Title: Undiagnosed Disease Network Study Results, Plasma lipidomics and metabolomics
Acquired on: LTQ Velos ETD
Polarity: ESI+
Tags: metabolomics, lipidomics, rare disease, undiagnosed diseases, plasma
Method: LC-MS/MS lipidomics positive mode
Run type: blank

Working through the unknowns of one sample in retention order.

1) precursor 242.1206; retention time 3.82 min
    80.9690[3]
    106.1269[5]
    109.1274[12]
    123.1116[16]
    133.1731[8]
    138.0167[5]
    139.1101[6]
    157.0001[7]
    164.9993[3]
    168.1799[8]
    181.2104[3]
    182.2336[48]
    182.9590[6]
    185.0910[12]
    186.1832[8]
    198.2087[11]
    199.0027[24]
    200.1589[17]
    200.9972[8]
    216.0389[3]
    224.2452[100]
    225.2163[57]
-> Tentative composition C12H20NO2S+. A better scan would help confirm this. Some main peaks are unassigned, so the spectrum may be mixed.

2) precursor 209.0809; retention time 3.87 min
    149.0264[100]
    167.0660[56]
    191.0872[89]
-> Probably not a sample metabolite as such: calcium adduct ion, CaC5H17N2O4+. A better scan would help confirm this.

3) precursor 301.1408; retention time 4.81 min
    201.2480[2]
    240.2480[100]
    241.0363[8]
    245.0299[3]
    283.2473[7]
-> Composition C16H22NaO4+; not identified further. Another ion of the same compound would help confirm this.

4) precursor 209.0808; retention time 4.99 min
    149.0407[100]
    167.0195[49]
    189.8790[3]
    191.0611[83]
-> Probably not a sample metabolite as such: calcium adduct ion, CaC5H17N2O4+. A better scan would help confirm this.

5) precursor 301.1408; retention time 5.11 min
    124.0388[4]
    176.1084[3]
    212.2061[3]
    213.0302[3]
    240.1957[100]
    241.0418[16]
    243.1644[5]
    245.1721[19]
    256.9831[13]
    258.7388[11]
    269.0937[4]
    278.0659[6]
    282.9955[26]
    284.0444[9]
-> Composition C16H22NaO4+; not identified further. Another ion of the same compound would help confirm this.

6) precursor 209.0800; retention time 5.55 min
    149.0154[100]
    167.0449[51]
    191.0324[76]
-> Tentative composition C11H13O4+. A better scan would help confirm this. Some main peaks are unassigned, so the spectrum may be mixed.

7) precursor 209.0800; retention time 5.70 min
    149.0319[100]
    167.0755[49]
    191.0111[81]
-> Tentative composition C11H13O4+. A better scan would help confirm this. Some main peaks are unassigned, so the spectrum may be mixed.

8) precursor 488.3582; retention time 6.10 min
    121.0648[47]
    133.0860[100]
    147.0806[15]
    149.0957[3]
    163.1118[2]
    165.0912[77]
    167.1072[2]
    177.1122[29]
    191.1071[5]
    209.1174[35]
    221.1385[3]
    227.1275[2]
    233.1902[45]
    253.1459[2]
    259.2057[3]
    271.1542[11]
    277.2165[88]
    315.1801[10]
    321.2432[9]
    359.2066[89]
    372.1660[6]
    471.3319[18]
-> [M+NH4]+ of C26H46O7, probably CC(C)(C)CC(C)(C)c1ccc(OCCOCCOCCOCCOCCOCCO)cc1. Likely class: Benzene and substituted derivatives.
Annotated peaks: 121.0648 C8H9O+; 147.0806 C10H11O+; 165.0912 C10H13O2+; 191.1071 C12H15O2+; 209.1174 C12H17O3+; 233.1902 C16H25O+ (*CCOc1ccc(C(C)(C)CC(C)(C)C)cc1); 271.1542 C14H23O5+; 315.1801 C16H27O6+; 359.2066 C18H31O7+ (*c1ccc(OCCOCCOCCOCCOCCOCCO)cc1); 471.3319 C26H47O7+ (loss of NH3)
Candidates for C26H46O7 [M+NH4]+, with the chance of each: CC(C)(C)CC(C)(C)c1ccc(OCCOCCOCCOCCOCCOCCO)cc1, p=0.73; something else, p=0.27

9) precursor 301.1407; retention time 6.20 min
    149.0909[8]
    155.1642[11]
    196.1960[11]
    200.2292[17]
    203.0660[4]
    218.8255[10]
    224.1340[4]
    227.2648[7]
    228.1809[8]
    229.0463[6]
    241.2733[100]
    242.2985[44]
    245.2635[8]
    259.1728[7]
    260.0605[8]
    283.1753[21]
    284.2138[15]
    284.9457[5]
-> Composition C16H22NaO4+; not identified further. Another ion of the same compound would help confirm this.

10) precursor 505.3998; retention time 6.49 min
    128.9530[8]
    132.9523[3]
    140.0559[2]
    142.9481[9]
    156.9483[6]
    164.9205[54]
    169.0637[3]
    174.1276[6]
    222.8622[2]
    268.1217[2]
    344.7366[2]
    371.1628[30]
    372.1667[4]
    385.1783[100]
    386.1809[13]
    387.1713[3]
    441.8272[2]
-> Tentative composition C30H53N2O4+. A better scan would help confirm this. Some main peaks are unassigned, so the spectrum may be mixed.

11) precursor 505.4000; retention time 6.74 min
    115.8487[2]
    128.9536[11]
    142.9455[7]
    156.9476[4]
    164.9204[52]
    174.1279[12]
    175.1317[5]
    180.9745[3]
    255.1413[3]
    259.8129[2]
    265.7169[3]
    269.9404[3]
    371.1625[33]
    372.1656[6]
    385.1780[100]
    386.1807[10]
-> Tentative composition C30H53N2O4+. A better scan would help confirm this. Some main peaks are unassigned, so the spectrum may be mixed.

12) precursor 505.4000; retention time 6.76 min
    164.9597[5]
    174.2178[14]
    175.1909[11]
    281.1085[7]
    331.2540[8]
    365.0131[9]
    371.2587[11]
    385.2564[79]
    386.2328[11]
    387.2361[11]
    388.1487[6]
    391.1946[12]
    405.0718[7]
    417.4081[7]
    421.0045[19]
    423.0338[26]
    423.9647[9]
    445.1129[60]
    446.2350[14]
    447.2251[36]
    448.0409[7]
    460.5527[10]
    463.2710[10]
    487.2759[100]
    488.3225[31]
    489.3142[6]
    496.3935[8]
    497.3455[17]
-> Tentative composition C30H53N2O4+. A better scan would help confirm this. Some main peaks are unassigned, so the spectrum may be mixed.

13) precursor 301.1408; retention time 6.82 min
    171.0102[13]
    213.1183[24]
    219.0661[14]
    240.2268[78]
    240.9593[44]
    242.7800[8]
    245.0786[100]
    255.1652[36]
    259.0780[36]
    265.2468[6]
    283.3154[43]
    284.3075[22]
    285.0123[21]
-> Tentative composition C16H22NaO4+.

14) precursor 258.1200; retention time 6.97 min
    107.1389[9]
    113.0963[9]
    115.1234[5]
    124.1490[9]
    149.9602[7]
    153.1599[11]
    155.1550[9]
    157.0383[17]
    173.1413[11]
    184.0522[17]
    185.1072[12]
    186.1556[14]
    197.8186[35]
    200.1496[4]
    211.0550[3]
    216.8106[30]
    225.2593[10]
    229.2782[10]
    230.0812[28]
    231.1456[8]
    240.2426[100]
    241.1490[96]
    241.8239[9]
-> Low-mass fragments fit 115.1234 C6H15N2+. No formula scored well. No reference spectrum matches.

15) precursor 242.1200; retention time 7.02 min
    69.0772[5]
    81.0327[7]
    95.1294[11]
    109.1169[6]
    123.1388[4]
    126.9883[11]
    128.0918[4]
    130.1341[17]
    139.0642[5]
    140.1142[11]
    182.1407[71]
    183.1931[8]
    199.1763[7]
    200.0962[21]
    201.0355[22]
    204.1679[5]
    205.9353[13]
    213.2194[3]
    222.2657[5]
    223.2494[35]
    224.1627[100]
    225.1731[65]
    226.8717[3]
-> Tentative composition C12H20NO2S+. A better scan would help confirm this. Some main peaks are unassigned, so the spectrum may be mixed.

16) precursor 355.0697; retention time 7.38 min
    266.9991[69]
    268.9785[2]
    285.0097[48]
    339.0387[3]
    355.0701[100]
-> Reads as siloxane background ion.

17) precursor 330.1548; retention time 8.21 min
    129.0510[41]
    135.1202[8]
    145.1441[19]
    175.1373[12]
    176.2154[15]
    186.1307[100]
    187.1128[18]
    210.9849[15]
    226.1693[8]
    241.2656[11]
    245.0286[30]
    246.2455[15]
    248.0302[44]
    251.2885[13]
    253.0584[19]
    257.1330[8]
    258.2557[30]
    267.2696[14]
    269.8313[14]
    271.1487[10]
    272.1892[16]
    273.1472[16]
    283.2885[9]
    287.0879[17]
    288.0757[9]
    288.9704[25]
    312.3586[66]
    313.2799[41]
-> Low-mass fragments fit 145.1441 C6H17N4+. No formula scored well. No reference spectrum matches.

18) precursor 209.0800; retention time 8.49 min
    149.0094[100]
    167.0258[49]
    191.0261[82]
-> Tentative composition C11H13O4+. A better scan would help confirm this. Some main peaks are unassigned, so the spectrum may be mixed.

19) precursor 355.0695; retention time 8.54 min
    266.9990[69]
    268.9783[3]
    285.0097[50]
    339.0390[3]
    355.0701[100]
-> Reads as siloxane background ion.
